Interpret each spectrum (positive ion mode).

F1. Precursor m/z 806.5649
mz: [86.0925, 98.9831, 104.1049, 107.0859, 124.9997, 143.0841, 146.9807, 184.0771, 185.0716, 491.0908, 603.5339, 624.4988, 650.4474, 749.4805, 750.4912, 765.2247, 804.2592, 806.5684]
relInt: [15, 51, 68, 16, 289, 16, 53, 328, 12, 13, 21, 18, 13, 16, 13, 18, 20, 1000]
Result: Tentative composition C46H81NO8P+. A better scan would help confirm this. RT 694 s.

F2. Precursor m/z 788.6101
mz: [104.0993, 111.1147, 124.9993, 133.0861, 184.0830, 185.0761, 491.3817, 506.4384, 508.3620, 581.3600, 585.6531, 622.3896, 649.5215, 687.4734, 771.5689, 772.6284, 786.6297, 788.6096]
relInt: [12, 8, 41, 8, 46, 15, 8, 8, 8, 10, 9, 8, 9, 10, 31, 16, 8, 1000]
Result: Tentative composition C44H87NO8P+. RT 711 s.

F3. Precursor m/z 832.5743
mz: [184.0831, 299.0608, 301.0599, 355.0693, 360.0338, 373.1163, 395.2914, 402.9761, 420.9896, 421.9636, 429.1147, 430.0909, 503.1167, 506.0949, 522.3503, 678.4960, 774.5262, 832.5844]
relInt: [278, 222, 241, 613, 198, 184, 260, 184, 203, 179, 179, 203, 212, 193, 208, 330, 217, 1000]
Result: Ion formula C46H84NNaO8P+; adduct and structure open. This ion alone may not settle the call. RT 701 s.

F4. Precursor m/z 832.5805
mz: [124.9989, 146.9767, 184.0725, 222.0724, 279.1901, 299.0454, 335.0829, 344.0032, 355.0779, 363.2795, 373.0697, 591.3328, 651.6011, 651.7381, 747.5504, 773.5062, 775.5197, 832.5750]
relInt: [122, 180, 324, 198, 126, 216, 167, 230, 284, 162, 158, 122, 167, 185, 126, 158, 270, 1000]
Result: Tentative composition C46H84NNaO8P+. This ion alone may not settle the call. RT 680 s.

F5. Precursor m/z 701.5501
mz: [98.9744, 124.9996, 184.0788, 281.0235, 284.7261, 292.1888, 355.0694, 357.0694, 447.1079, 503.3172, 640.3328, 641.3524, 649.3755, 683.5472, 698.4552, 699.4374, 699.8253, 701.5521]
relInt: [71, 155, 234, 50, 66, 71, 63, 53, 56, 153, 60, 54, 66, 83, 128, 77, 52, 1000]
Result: Tentative composition C39H78N2O6P+. A better scan would help confirm this. RT 686 s.

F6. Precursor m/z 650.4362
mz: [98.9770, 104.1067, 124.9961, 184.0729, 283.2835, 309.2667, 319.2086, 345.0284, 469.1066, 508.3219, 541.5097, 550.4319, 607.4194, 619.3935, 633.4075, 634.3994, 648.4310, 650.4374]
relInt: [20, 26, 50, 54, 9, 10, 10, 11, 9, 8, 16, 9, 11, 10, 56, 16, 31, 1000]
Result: Tentative composition C33H65NO9P+. RT 688 s.
Peak formulas, by exact mass: 650.4374: C33H65NO9P+ precursor; 633.4075: C33H62O9P+; 619.3935: C32H60O9P+; 319.2086: C16H31O6+; 184.0729: C5H15NO4P+; 104.1067: C5H14NO+

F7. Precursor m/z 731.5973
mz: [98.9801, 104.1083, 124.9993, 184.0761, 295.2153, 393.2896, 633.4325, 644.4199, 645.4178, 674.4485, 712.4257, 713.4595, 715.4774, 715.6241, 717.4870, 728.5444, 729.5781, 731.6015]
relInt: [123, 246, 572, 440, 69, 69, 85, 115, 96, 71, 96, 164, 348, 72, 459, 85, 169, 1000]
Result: Tentative composition C41H84N2O6P+. RT 707 s.

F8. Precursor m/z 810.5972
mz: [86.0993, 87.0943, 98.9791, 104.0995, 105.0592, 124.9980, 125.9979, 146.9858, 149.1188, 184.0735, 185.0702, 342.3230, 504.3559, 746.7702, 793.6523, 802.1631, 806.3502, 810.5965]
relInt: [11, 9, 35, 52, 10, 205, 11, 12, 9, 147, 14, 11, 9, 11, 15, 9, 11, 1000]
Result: C46H85NO8P+; most likely C46H84NO8P as [M+H]+. No structure assigned. A better scan would help confirm this. RT 682 s.
Peak formulas, by exact mass: 810.5965: C46H85NO8P+ precursor; 504.3559: C30H51NO3P+

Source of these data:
Species: Homo sapiens
MS platform: micrOTOF-Q II
Study design: Metabolomics and lipidomics of cells infected with SARS-CoV-2 to find biomarkers of the inflammatory condition.
Method: HPLC-MS, micrOTOF-Q II
Study: Study on the metabolomics and lipidomics approach of cells infected by SARS-CoV-2 virus (Brazil)
